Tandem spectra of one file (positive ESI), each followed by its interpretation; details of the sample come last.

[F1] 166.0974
83.061: 6 (C4H7N2+)
84.044: 3
84.960: 81
102.970: 14
107.060: 2
120.981: 5
124.087: 100 (C6H10N3+)
125.071: 9 (C6H9N2O+)
125.082: 5
125.090: 6
125.986: 3
143.997: 4
148.087: 5 (C8H10N3+)
166.097: 30 (precursor)
-> Ion formula probably C8H12N3O+. RT = 520 s

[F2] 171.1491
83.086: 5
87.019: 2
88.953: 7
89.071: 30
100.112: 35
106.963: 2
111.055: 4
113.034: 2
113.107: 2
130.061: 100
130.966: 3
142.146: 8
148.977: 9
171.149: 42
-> C9H19N2O+; most likely C9H18N2O as [M+H]+. No structure assigned. RT = 520 s

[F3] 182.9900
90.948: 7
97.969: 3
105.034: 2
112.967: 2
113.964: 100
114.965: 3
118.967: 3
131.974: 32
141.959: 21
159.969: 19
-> Reads as inorganic or metal-containing ion. RT = 521 s

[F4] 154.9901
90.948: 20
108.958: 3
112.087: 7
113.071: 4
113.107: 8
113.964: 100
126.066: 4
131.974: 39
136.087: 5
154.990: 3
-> Reads as iron adduct ion (FeC4H7N2O+). RT = 522 s

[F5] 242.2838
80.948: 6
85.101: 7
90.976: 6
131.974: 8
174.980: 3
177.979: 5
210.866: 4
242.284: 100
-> Ion formula C16H36N+; adduct and structure open. RT = 522 s

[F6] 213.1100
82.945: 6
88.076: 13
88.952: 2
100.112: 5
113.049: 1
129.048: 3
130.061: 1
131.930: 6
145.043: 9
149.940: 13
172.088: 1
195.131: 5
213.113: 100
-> Reads as inorganic or metal-containing ion. This scan alone may not settle the call. RT = 523 s

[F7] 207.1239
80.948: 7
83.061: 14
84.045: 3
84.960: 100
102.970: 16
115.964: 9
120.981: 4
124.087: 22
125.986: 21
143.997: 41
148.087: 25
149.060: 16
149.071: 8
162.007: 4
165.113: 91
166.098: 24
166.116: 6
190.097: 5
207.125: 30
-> Ion formula C10H15N4O+; adduct and structure open. RT = 524 s

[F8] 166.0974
83.060: 6 (C4H7N2+)
84.044: 3
84.960: 59
85.040: 2
102.970: 10
107.060: 2
120.981: 3
124.087: 100 (C6H10N3+)
125.071: 8 (C6H9N2O+)
125.082: 6
125.090: 6
125.986: 2
143.997: 3
148.087: 5 (C8H10N3+)
166.097: 33 (precursor)
-> C8H12N3O+; most likely C8H11N3O as [M+H]+. No structure assigned. RT = 525 s.
Chance of each structure for C8H11N3O [M+H]+: N-(2,4-diaminophenyl)acetamide, CC(=O)Nc1ccc(N)cc1N, p=5%; CC(=O)Nc1cnc(C)nc1C (in silico), p=5%; N-(2,5-dimethylpyrimidin-4-yl)acetamide, CC(=O)Nc1nc(C)ncc1C (in silico), p=3%; something else, p=87%

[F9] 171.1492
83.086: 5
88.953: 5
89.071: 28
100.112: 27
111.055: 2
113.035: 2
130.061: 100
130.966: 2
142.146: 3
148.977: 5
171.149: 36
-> C9H19N2O+; most likely C9H18N2O as [M+H]+. No structure assigned. Some main peaks are unassigned, so the spectrum may be mixed. RT = 526 s

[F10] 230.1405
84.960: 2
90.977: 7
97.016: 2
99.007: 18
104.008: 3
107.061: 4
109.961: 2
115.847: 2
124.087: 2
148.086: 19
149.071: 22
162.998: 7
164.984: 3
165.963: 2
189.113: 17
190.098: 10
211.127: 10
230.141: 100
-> Ion formula probably C12H16N5+. This scan alone may not settle the call. RT = 526 s

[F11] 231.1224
83.061: 11 (C4H7N2+)
87.019: 4
90.976: 4
104.045: 3
107.060: 12 (C6H7N2+)
124.087: 3 (C6H10N3+)
130.025: 25
147.051: 3
148.087: 33 (C8H10N3+)
149.071: 33 (C8H9N2O+)
149.082: 5 (C7H9N4+)
150.066: 32 (C7H8N3O+)
162.998: 6
173.031: 22
174.128: 4
189.113: 25 (C10H13N4+)
190.097: 26 (C10H12N3O+)
195.852: 3
215.891: 4
231.123: 100 (precursor)
-> Ion formula probably C12H15N4O+. This scan alone may not settle the call. RT = 526 s

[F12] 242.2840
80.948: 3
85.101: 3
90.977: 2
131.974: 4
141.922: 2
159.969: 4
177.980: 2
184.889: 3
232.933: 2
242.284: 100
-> Ion formula C16H36N+; adduct and structure open. RT = 528 s

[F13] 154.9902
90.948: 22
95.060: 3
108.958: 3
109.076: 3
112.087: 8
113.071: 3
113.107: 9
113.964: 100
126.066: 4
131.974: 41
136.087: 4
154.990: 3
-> Reads as iron adduct ion (FeC4H7N2O+). RT = 528 s

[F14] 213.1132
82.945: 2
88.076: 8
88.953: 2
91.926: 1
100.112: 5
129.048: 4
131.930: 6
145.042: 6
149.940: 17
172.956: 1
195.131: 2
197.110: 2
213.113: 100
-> Ion formula probably C12H13N4+. Another ion of the same compound would help confirm this. RT = 529 s

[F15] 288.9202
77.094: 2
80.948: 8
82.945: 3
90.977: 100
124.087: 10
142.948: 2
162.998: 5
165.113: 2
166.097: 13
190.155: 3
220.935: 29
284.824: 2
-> Reads as inorganic or metal-containing ion. RT = 529 s

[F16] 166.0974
83.061: 7 (C4H7N2+)
84.045: 3
84.960: 36
102.970: 6
107.060: 2
120.981: 2
124.087: 100 (C6H10N3+)
125.071: 9 (C6H9N2O+)
125.082: 6
125.090: 7
143.997: 2
148.087: 5 (C8H10N3+)
166.097: 34 (precursor)
-> C8H12N3O+; most likely C8H11N3O as [M+H]+. No structure assigned. RT = 530 s.
Chance of each structure for C8H11N3O [M+H]+: N-(2,4-diaminophenyl)acetamide, CC(=O)Nc1ccc(N)cc1N, p=5%; CC(=O)Nc1cnc(C)nc1C (in silico), p=5%; N-(2,5-dimethylpyrimidin-4-yl)acetamide, CC(=O)Nc1nc(C)ncc1C (in silico), p=3%; something else, p=87%

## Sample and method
Mass spectrometer: Q Exactive
Run type: blank
Title: ONR MouseStudy
Accession: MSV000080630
